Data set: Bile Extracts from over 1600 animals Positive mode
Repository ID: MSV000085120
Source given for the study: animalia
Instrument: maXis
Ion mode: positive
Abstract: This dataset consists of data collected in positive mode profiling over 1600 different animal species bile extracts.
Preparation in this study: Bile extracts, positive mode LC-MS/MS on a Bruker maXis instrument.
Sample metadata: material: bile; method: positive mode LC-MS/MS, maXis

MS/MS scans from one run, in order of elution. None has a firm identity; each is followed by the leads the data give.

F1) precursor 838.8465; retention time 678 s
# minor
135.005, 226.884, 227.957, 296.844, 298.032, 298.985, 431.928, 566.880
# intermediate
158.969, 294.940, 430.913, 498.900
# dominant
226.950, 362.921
Reads as salt cluster ion (C12H8O20F6Na11+). (p = 0.89)

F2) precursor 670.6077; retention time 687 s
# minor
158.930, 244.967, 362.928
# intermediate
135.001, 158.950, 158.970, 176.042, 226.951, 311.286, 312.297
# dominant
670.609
Likely inorganic or metal-containing ion. This scan alone may not settle the call. (p = 0.78)

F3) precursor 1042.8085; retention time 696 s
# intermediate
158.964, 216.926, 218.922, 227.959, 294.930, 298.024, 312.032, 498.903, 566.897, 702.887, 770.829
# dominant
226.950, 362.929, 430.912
Reads as salt cluster ion (C15H11O26F6Na14+). (p = 0.94)

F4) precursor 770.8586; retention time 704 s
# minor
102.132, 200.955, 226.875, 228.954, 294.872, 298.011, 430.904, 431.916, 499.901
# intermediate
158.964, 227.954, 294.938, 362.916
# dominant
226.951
Reads as salt cluster ion (C11H7O18F6Na10+). (p = 0.90)

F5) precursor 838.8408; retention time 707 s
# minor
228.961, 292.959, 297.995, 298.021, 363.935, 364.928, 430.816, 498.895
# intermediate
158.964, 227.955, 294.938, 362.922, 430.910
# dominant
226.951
Reads as salt cluster ion (C12H8O20F6Na11+). (p = 0.89)

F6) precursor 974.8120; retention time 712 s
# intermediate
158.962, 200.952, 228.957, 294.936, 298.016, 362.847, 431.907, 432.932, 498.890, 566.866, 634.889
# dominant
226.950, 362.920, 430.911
Reads as salt cluster ion (C14H14O28Na15+). (p = 0.67)

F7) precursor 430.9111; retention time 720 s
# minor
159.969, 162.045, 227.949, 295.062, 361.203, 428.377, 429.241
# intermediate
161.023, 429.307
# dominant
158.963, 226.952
Reads as salt cluster ion (C6O6F9Na4+). (p = 0.95)

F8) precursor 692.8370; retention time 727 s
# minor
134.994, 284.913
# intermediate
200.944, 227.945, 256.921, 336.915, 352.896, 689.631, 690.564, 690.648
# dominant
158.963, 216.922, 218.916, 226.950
Likely inorganic or metal-containing ion. (p = 0.80)

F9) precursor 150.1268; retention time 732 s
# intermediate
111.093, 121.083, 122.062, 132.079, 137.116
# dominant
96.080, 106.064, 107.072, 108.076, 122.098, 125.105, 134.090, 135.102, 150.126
Low-mass fragments fit 106.064 C7H8N+, 96.080 C6H10N+. No confident formula. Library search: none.

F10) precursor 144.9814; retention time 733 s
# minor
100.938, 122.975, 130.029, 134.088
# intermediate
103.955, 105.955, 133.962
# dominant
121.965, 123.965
Likely inorganic or metal-containing ion. (p = 0.80)

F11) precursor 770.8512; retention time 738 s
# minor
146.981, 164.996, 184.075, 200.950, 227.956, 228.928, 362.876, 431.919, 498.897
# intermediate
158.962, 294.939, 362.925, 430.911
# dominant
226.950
Reads as salt cluster ion (C11H7O18F6Na10+). This scan alone may not settle the call. (p = 0.88)

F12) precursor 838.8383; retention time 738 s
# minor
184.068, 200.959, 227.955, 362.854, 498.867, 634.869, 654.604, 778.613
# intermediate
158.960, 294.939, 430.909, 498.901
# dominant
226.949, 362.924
Reads as salt cluster ion (C12H8O20F6Na11+). (p = 0.89)

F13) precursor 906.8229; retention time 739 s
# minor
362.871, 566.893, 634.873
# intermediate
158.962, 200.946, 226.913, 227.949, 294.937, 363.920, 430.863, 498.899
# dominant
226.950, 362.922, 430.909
Reads as salt cluster ion (C13H13O26Na14+). (p = 0.90)

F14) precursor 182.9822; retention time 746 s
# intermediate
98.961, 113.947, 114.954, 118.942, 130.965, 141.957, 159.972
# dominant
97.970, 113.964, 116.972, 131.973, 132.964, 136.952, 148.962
Likely inorganic or metal-containing ion. This scan alone may not settle the call. (p = 0.73)

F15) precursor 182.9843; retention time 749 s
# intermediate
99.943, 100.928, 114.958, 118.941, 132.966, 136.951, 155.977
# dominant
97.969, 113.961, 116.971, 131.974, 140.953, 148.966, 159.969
Likely inorganic or metal-containing ion. (p = 0.80)

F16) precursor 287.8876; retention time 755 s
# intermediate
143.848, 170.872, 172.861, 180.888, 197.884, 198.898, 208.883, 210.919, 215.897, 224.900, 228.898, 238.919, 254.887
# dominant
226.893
Likely inorganic or metal-containing ion. (p = 0.65)
